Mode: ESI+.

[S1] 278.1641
# Tall, >50%
195.0932 [C13H11N2+ (loss of C5H9N)], 278.1648 [C18H20N3+ (precursor)]
# Medium, 10-50%
140.0465, 167.0694, 193.0749 [C13H9N2+ (loss of C5H11N)], 220.0835, 234.0997, 235.1102 [C15H13N3+•]
# Short, <10%
115.0517, 121.1009, 124.0712, 135.1186, 166.0660 [C12H8N+], 168.0689, 192.0751, 194.0704 [C12H8N3+ (loss of C6H12)], 221.0779, 221.1006
Tentative composition C18H20N3+. RT 19.6 min.

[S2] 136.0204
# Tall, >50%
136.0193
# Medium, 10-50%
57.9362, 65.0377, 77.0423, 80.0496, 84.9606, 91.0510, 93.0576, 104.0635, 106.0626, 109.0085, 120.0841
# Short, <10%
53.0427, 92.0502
Losses from the precursor: HCN to 109.0085. RT 19.6 min.

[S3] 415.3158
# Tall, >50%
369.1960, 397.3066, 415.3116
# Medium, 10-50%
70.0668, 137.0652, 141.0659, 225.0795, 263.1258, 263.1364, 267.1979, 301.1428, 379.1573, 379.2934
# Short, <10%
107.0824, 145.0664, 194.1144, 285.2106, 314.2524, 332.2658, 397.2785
Losses from the precursor: H2O to 397.3066, 2 H2O to 379.2934. RT 19.6 min.

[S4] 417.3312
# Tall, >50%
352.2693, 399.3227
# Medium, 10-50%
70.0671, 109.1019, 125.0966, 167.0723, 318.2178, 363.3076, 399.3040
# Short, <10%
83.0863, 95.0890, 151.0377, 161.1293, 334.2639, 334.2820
Losses from the precursor: H2O to 399.3227. Fragments with one fitting formula: 109.1019 C8H13+, 83.0863 C6H11+. RT 19.6 min.

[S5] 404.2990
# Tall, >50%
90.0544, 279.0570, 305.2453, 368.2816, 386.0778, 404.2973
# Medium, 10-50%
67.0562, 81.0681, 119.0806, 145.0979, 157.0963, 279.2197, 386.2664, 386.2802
Fragments with one fitting formula: 119.0806 C4H11N2O2+, 90.0544 C3H8NO2+. RT 19.7 min.

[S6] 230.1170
# Tall, >50%
121.0644 [C8H9O+]
# Medium, 10-50%
77.0395 [C6H5+], 82.0642 [C5H8N+], 91.0541 [C7H7+], 93.0705 [C7H9+], 103.0552 [C8H7+], 148.9122, 154.0795, 156.0828, 166.0733, 194.0752, 202.1207, 212.0861, 230.1179 [C14H16NO2+ (precursor)]
# Short, <10%
51.0282, 78.0467, 81.0345 [C5H5O+], 84.9581, 98.0631, 99.0431, 108.0823, 129.0634, 130.8935, 212.1039
Ion C14H16NO2+, likely [M+H]+ of C14H15NO2; structure open. RT 19.7 min.

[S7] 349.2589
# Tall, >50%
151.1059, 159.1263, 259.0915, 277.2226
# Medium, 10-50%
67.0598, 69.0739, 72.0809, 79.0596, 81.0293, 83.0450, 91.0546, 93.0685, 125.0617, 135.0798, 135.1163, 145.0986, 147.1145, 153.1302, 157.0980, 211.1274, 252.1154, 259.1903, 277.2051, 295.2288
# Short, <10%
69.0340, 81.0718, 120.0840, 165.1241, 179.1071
Tentative composition C18H37O6+. This ion alone may not settle the call. RT 19.6 min.

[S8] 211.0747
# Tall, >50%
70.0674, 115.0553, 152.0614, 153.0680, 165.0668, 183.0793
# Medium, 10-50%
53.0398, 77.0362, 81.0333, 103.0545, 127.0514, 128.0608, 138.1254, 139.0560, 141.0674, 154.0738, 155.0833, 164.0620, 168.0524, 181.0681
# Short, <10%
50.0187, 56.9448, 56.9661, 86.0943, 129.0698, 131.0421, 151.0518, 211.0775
Ion formula C14H11O2+; adduct and structure open. This scan alone may not settle the call. RT 19.7 min.

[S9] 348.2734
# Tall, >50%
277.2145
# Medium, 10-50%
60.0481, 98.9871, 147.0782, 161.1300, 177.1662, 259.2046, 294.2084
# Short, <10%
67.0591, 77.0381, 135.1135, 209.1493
Formula candidates: C18H38NO5+ 0.18. Fragments with one fitting formula: 77.0381 C6H5+. RT 19.6 min.

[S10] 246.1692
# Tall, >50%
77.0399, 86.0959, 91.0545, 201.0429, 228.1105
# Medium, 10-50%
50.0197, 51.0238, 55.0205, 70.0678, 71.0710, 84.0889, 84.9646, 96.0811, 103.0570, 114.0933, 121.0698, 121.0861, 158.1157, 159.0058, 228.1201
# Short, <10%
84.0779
Tentative composition C12H24NO4+. The call may need more than this one scan. RT 19.6 min.

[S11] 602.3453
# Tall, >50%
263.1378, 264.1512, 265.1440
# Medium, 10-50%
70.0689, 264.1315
Tentative composition C31H46N5O7+. The selected precursor is its M+2 isotope peak. RT 19.5 min.

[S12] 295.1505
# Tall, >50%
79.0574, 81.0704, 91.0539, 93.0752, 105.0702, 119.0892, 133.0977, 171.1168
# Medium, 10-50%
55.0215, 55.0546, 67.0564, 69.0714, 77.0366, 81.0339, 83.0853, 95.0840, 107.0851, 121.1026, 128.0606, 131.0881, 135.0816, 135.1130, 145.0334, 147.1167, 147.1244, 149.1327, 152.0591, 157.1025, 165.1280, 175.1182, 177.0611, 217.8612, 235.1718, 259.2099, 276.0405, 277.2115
Losses from the precursor: C6H10O5 to 133.0977. Fragments with one fitting formula: 171.1168 C13H15+, 165.1280 C11H17O+, 149.1327 C11H17+, 147.1244 C5H15N4O+, 135.0816 C9H11O+, 107.0851 C8H11+, 105.0702 C8H9+, 91.0539 C7H7+, 83.0853 C6H11+, 81.0704 C6H9+, 55.0546 C4H7+. Often a marker: 91.0539 (benzyl or tropylium); isomers are possible. RT 19.7 min.

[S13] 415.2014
# Tall, >50%
369.1939 [C22H27NO4+•]
# Medium, 10-50%
195.0605 [C14H8F+], 223.0990, 333.1793 [C18H25N2O4+ (loss of C5H3F)], 397.3045, 415.2054 [C23H28FN2O4+ (precursor)]
# Short, <10%
171.1058, 263.0927, 281.1001, 299.1064 [C18H16FO3+], 351.1766
[M+H]+ of C23H27FN2O4; best candidate, uncertain: CCc1c(C)cc(C(=O)NC2(C(=O)O)CCCCC2)c(=O)n1Cc1ccc(F)cc1. RT 19.7 min.
Candidates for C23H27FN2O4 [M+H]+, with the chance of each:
  CCc1c(C)cc(C(=O)NC2(C(=O)O)CCCCC2)c(=O)n1Cc1ccc(F)cc1, p=0.67
  other, p=0.33

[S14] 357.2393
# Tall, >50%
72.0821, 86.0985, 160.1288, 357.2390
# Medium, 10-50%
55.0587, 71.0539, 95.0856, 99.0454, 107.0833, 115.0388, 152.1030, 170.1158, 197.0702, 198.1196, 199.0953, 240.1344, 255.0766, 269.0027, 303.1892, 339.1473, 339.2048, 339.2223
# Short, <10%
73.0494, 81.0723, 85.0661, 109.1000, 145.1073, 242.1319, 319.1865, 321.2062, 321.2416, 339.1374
Fragments with one fitting formula: 145.1073 C5H13N4O+, 115.0388 C5H7O3+, 95.0856 C7H11+. RT 19.7 min.

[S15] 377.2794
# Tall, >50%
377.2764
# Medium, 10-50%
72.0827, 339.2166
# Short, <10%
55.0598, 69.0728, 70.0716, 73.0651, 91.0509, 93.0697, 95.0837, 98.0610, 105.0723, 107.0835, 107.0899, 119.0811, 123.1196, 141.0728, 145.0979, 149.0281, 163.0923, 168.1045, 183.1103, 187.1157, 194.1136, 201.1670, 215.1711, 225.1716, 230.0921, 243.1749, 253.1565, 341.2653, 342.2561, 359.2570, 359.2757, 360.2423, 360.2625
Fragments with one fitting formula: 119.0811 C4H11N2O2+, 98.0610 C5H8NO+, 93.0697 C7H9+. RT 19.7 min.

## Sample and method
Source given for the study: vinegar
MS platform: Agilent 5977B,  TripleTOF5600
Material: commercial vinegar
Data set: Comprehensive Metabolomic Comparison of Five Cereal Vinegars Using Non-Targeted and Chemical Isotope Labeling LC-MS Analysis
